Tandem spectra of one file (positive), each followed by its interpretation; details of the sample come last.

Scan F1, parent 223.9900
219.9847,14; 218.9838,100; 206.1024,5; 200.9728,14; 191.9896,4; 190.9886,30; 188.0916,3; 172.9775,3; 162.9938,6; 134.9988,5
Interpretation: Likely metal adduct ion. It comes off at 14 s.

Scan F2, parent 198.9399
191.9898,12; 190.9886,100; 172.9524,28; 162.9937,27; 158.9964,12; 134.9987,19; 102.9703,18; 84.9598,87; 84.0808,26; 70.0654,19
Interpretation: Likely inorganic or metal-containing ion. This scan alone may not settle the call. It comes off at 14 s.

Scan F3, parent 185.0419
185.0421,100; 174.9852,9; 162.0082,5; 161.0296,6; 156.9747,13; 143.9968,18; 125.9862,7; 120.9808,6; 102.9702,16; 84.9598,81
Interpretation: Ion formula probably C6H10NaO5+. This scan alone may not settle the call. Much of the strong signal is not assigned to this ion. It comes off at 14 s.

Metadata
Source given for the study: environmental samples
MS platform: Q Exactive
Preparation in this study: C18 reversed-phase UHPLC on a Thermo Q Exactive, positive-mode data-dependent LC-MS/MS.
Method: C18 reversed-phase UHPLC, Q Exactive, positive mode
Project: EMP 500 Metabolomics
MassIVE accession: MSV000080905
